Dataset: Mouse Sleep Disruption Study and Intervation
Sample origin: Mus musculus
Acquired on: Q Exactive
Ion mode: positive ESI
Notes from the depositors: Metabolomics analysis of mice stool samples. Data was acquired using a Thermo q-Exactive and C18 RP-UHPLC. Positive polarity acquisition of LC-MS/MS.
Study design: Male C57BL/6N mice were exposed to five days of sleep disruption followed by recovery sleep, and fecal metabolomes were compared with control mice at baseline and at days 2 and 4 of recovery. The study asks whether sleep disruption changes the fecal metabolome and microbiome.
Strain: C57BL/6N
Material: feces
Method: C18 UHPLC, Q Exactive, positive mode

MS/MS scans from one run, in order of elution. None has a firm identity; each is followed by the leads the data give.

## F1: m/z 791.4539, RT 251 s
(70.066, 8),(72.081, 7),(137.060, 9) C8H9O2+,(301.214, 100) C18H30NaO2+,(302.217, 29),(319.103, 6) C13H19O9+,(319.225, 14) C18H32NaO3+,(320.227, 9),(335.095, 6) C11H20NaO10+,(439.208, 6) C24H32NaO6+,(768.169, 7),(791.459, 61) C41H68NaO13+ precursor
ID: Tentative composition C41H68NaO13+. A better scan would help confirm this. Confidence 0.81.

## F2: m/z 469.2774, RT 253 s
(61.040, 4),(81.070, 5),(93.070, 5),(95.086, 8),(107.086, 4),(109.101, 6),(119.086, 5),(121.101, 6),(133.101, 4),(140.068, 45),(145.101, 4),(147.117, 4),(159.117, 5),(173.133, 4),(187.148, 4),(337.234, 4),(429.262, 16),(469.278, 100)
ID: Fragments with one fitting formula: 173.133 C13H17+, 159.117 C12H15+, 147.117 C11H15+, 145.101 C11H13+, 133.101 C10H13+, 121.101 C9H13+, 119.086 C9H11+, 109.101 C8H13+, 107.086 C8H11+, 95.086 C7H11+, 93.070 C7H9+, 81.070 C6H9+.

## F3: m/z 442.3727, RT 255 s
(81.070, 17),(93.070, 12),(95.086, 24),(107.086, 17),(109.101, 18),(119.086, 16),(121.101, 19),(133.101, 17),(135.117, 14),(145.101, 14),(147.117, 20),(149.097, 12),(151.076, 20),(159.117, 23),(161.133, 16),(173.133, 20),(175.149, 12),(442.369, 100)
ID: Tentative formulas, best first: C26H52NO2S+ (score 0.57, explains 100%). If right, neutral C26H51NO2S, [M+H]+. Assuming C26H52NO2S+: assigned ions: 175.149 C13H19+, 173.133 C13H17+, 161.133 C12H17+, 159.117 C12H15+, 151.076 C9H11O2+, 149.097 C10H13O+, 147.117 C11H15+, 145.101 C11H13+, 135.117 C10H15+, 133.101 C10H13+, 121.101 C9H13+, 119.086 C9H11+, 109.101 C8H13+, 107.086 C8H11+, 95.086 C7H11+, 93.070 C7H9+, 81.070 C6H9+.

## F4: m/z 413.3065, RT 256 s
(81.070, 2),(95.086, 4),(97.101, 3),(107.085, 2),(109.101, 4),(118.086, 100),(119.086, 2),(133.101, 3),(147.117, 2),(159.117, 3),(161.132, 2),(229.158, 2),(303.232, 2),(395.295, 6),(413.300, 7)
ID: Composition C27H41O3+; not identified further. Some main peaks are unassigned, so the spectrum may be mixed.

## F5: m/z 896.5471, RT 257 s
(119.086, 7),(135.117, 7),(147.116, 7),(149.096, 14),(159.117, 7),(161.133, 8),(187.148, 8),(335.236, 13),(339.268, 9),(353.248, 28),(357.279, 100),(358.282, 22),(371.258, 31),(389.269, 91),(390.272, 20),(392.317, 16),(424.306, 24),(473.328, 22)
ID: Fragments with one fitting formula: 161.133 C12H17+, 159.117 C12H15+, 149.096 C10H13O+, 147.116 C11H15+, 135.117 C10H15+, 119.086 C9H11+.

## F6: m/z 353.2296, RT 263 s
(81.070, 1) C6H9+,(93.070, 1) C7H9+,(95.085, 2) C7H11+,(107.085, 2) C8H11+,(109.101, 1) C8H13+,(119.085, 1) C9H11+,(121.101, 2) C9H13+,(125.096, 1) C8H13O+,(133.101, 1) C10H13+,(149.096, 1) C10H13O+,(157.101, 1) C12H13+,(297.074, 1),(307.108, 2),(316.227, 1),(334.238, 2),(335.218, 12) C18H32NaO4+ (loss of H2O),(336.220, 3),(353.230, 100) C18H34NaO5+ precursor
ID: Likely formula C18H34O5 ([M+Na]+, ion C18H34NaO5+). A better scan would help confirm this. Confidence 0.74.

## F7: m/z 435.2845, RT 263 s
(62.061, 31) C2H8NO+,(81.070, 19) C6H9+,(93.070, 11) C7H9+,(95.086, 16) C7H11+,(107.085, 9) C8H11+,(109.101, 13) C8H13+,(119.086, 10) C9H11+,(121.040, 23) C6H5N2O+,(121.101, 18) C9H13+,(124.039, 9) C6H6NO2+,(139.050, 100) C6H7N2O2+,(139.112, 11) C9H15O+,(147.117, 11) C11H15+,(398.305, 23),(400.323, 12),(416.317, 26),(417.273, 18),(435.285, 79) C24H39N2O5+ precursor
ID: Likely formula C24H38N2O5 ([M+H]+, ion C24H39N2O5+). A better scan would help confirm this. Confidence 0.82.

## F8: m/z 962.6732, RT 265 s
(95.085, 23) C7H11+,(119.086, 31) C9H11+,(133.101, 20) C10H13+,(159.117, 32) C12H15+,(161.133, 40) C12H17+,(163.149, 19) C12H19+,(173.133, 59) C13H17+,(175.149, 27) C13H19+,(185.132, 15) C14H17+,(187.148, 16) C14H19+,(189.164, 28) C14H21+,(221.154, 15) C14H21O2+,(409.310, 46) C28H41O2+,(427.321, 100) C28H43O3+,(437.303, 34),(455.314, 43) C29H43O4+,(473.325, 78) C29H45O5+,(474.329, 16)
ID: Tentative composition C58H92NO10+. Another ion of the same compound would help confirm this. Confidence 0.86.

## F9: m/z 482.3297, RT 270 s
(75.027, 100) C3H7S+,(81.070, 30) C6H9+,(92.053, 36) C3H10NS+,(95.086, 40) C7H11+,(107.086, 20) C8H11+,(109.101, 28) C8H13+,(119.086, 15) C9H11+,(121.101, 20) C9H13+,(133.101, 16) C10H13+,(135.117, 16) C10H15+,(145.101, 16) C11H13+,(147.117, 21) C11H15+,(151.076, 15) C9H11O2+,(159.117, 17) C12H15+,(213.164, 14) C16H21+,(337.255, 29),(428.298, 59) C27H42NOS+ (loss of 3 H2O),(429.304, 20)
ID: [M+H]+ of C27H47NO4S, probably CSCCNC(=O)CCC(C)C1CCC2C3C(O)CC4CC(O)CCC4(C)C3CC(O)C12C. Class: Steroids and steroid derivatives. Confidence 0.70.
Structure candidates for C27H47NO4S [M+H]+, most likely first: CSCCNC(=O)CCC(C)C1CCC2C3C(O)CC4CC(O)CCC4(C)C3CC(O)C12C, p=70%; CSCCNC(=O)CCC(C)C1CCC2C3C(O)C(O)C4CC(O)CCC4(C)C3CCC12C, p=8%; CSCCNC1CCC2(C)C(C1)CC(O)C1C2CC(O)C2(C)C(C(C)CCC(=O)O)CCC12, p=3%; not listed, p=19%

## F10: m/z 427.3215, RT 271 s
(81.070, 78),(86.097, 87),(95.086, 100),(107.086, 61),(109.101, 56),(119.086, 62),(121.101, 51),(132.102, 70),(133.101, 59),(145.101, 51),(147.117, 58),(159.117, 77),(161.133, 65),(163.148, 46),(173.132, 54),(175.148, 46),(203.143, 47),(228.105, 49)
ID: Fragments with one fitting formula: 173.132 C13H17+, 163.148 C12H19+, 161.133 C12H17+, 159.117 C12H15+, 147.117 C11H15+, 145.101 C11H13+, 133.101 C10H13+, 121.101 C9H13+, 119.086 C9H11+, 109.101 C8H13+, 107.086 C8H11+, 95.086 C7H11+, 86.097 C5H12N+, 81.070 C6H9+.

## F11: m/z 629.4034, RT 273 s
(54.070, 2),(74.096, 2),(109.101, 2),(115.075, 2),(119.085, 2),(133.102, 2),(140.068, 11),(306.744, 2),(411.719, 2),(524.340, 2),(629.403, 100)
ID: Composition C35H58NaO8+; not identified further. Another ion of the same compound would help confirm this.

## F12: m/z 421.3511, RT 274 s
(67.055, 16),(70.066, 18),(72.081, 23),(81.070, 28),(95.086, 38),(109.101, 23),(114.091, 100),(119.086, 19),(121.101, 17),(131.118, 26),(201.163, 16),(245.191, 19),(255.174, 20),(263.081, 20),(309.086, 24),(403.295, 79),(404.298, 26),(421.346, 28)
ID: Fragments with one fitting formula: 121.101 C9H13+, 119.086 C9H11+, 114.091 C6H12NO+, 109.101 C8H13+, 95.086 C7H11+, 81.070 C6H9+, 72.081 C4H10N+, 70.066 C4H8N+, 67.055 C5H7+.

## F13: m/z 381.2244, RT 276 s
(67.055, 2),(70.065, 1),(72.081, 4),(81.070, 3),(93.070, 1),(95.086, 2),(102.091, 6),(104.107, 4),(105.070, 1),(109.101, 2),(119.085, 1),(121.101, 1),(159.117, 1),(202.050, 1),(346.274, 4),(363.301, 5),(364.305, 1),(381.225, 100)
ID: Fragments with one fitting formula: 159.117 C12H15+, 121.101 C9H13+, 119.085 C9H11+, 109.101 C8H13+, 105.070 C8H9+, 104.107 C5H14NO+, 102.091 C5H12NO+, 95.086 C7H11+, 93.070 C7H9+, 81.070 C6H9+, 72.081 C4H10N+, 70.065 C4H8N+, 67.055 C5H7+.

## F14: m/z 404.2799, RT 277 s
(67.055, 31) C5H7+,(81.070, 40) C6H9+,(93.070, 32) C7H9+,(95.086, 37) C7H11+,(107.086, 30) C8H11+,(109.101, 26) C8H13+,(121.101, 39) C9H13+,(126.022, 54),(135.117, 31) C10H15+,(145.101, 54) C11H13+,(147.117, 34) C11H15+,(277.216, 43) C18H29O2+,(278.219, 100),(322.253, 93) C23H32N+ (loss of CH6O4),(323.256, 30),(350.249, 27) C24H32NO+ (loss of 3 H2O),(368.259, 47) C24H34NO2+ (loss of 2 H2O),(386.269, 50) C24H36NO3+ (loss of H2O)
ID: Likely formula C24H37NO4 ([M+H]+, ion C24H38NO4+). Confidence 0.93.

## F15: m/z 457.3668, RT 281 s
(81.070, 48) C6H9+,(95.086, 100) C7H11+,(107.086, 56) C8H11+,(109.101, 51) C8H13+,(119.086, 51) C9H11+,(121.101, 59) C9H13+,(133.101, 50) C10H13+,(145.101, 39) C11H13+,(147.117, 41) C11H15+,(149.133, 35) C11H17+,(159.117, 52) C12H15+,(161.133, 41) C12H17+,(163.149, 43) C12H19+,(173.133, 45) C13H17+,(175.149, 46) C13H19+,(187.148, 46) C14H19+,(188.152, 40),(438.308, 40)
ID: Likely formula C30H48O3 ([M+H]+, ion C30H49O3+). Confidence 0.82.

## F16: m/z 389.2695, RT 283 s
(95.086, 9) C7H11+,(107.086, 11) C8H11+,(109.101, 8) C8H13+,(119.086, 9) C9H11+,(121.101, 7) C9H13+,(123.080, 8) C8H11O+,(147.117, 9) C11H15+,(159.117, 8) C12H15+,(213.164, 7) C16H21+,(215.180, 41) C16H23+,(229.159, 8) C16H21O+,(325.253, 100) C23H33O+ (loss of CH2O2 + H2O),(326.256, 28),(335.237, 12) C24H31O+ (loss of 3 H2O),(353.248, 29) C24H33O2+ (loss of 2 H2O),(354.251, 8),(371.258, 32) C24H35O3+ (loss of H2O),(372.262, 9)
ID: [M+H]+ of C24H36O4; a weak lead is 3,12-Diketocholanic acid, CC(CCC(=O)O)C1CCC2C3CCC4CC(=O)CCC4(C)C3CC(=O)C12C or something close to it. Class: Steroids and steroid derivatives. Confidence 0.52.
Structure candidates for C24H36O4 [M+H]+, most likely first: 3,12-Diketocholanic acid, CC(CCC(=O)O)C1CCC2C3CCC4CC(=O)CCC4(C)C3CC(=O)C12C, p=40%; 7,12-Dioxo-5beta-cholan-24-oic acid, CC(CCC(=O)O)C1CCC2C3C(=O)CC4CCCCC4(C)C3CC(=O)C12C, p=4%; not listed, p=56%

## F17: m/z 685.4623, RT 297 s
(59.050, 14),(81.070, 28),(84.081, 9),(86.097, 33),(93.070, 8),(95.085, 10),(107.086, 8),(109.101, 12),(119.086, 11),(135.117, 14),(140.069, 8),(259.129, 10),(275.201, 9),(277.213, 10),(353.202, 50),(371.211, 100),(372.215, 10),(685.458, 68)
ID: Fragments with one fitting formula: 135.117 C10H15+, 119.086 C9H11+, 109.101 C8H13+, 107.086 C8H11+, 95.085 C7H11+, 93.070 C7H9+, 86.097 C5H12N+, 84.081 C5H10N+, 81.070 C6H9+, 59.050 C3H7O+.

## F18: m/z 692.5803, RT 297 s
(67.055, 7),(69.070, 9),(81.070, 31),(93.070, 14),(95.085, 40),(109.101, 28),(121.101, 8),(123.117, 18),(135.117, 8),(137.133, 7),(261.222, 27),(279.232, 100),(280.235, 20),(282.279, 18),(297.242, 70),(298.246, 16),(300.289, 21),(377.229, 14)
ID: Tentative formulas, best first: C42H78NO6+ (score 0.53, explains 91%). If right, neutral C42H74O6, [M+NH4]+. Assuming C42H78NO6+: fragment formulas: 300.289 C18H38NO2+, 297.242 C18H33O3+, 282.279 C18H36NO+, 279.232 C18H31O2+, 261.222 C18H29O+, 137.133 C10H17+, 135.117 C10H15+, 123.117 C9H15+, 121.101 C9H13+, 109.101 C8H13+, 95.085 C7H11+, 93.070 C7H9+, 81.070 C6H9+, 69.070 C5H9+, 67.055 C5H7+.

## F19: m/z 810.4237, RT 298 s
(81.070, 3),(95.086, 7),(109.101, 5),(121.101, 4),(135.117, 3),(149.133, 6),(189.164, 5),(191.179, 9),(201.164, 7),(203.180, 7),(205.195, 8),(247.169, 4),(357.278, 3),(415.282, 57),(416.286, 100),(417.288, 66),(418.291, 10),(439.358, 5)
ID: Tentative composition C41H64NO15+.

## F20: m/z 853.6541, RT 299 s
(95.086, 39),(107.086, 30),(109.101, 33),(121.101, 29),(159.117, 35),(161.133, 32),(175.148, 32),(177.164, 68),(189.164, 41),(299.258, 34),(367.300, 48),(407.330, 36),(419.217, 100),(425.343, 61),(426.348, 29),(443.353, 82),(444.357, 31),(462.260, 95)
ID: Fragments with one fitting formula: 161.133 C12H17+, 159.117 C12H15+, 121.101 C9H13+, 109.101 C8H13+, 107.086 C8H11+, 95.086 C7H11+.

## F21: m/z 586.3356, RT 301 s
(62.061, 12) C2H8NO+,(81.070, 8) C6H9+,(84.081, 7) C5H10N+,(86.060, 9) C4H8NO+,(95.086, 10) C7H11+,(98.984, 12) H4O4P+,(106.050, 9) C3H8NO3+,(116.034, 14) C4H6NO3+,(145.061, 100),(146.065, 7),(252.269, 75) C17H34N+,(253.272, 14),(270.279, 12) C17H36NO+,(286.068, 30) C8H17NO8P+,(395.290, 7),(413.302, 28) C20H46O6P+,(414.306, 8),(494.288, 23) C23H45NO8P+ (loss of C3H8O3)
ID: Tentative composition C26H53NO11P+. A better scan would help confirm this. Confidence 0.66.

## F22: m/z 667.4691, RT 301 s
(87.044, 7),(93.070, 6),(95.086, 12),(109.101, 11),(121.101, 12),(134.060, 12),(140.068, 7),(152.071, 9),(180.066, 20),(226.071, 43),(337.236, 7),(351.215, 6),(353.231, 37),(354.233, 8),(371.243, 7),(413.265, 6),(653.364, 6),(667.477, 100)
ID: Fragments with one fitting formula: 121.101 C9H13+, 109.101 C8H13+, 95.086 C7H11+, 93.070 C7H9+, 87.044 C4H7O2+.

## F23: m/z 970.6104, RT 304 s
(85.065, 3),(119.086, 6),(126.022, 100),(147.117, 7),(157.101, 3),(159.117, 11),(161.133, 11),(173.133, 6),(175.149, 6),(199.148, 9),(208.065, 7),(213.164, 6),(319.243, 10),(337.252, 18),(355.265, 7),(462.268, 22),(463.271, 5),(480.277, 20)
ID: Fragments with one fitting formula: 173.133 C13H17+, 161.133 C12H17+, 159.117 C12H15+, 147.117 C11H15+, 119.086 C9H11+.

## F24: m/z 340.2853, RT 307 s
(62.061, 100) C2H8NO+,(67.055, 17) C5H7+,(69.070, 10) C5H9+,(81.070, 34) C6H9+,(83.086, 10) C6H11+,(93.070, 11) C7H9+,(95.086, 25) C7H11+,(107.086, 11) C8H11+,(109.101, 18) C8H13+,(121.101, 12) C9H13+,(123.117, 11) C9H15+,(131.086, 8) C10H11+,(135.117, 10) C10H15+,(196.133, 10) C11H18NO2+,(214.144, 8) C11H20NO3+,(279.232, 8) C18H31O2+ (loss of C2H7NO),(322.274, 44) C20H36NO2+ (loss of H2O),(340.286, 29) C20H38NO3+ precursor
ID: A weak lead: NAE 18:2;O, C20H37NO3, [M+H]+. Confidence 0.53.

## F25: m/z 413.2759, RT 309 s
(69.070, 4) C5H9+,(81.070, 7) C6H9+,(95.086, 7) C7H11+,(107.086, 5) C8H11+,(109.101, 5) C8H13+,(115.075, 19) C6H11O2+,(121.101, 4) C9H13+,(135.117, 6) C10H15+,(147.117, 5) C11H15+,(149.096, 18) C10H13O+,(150.100, 11),(159.117, 4) C12H15+,(161.133, 4) C12H17+,(175.112, 6) C12H15O+,(176.116, 4),(189.127, 16) C13H17O+,(190.131, 13),(413.277, 100) C23H38N2NaO3+ precursor
ID: Likely formula C23H38N2O3 ([M+Na]+, ion C23H38N2NaO3+). Another ion of the same compound would help confirm this. Confidence 0.73.
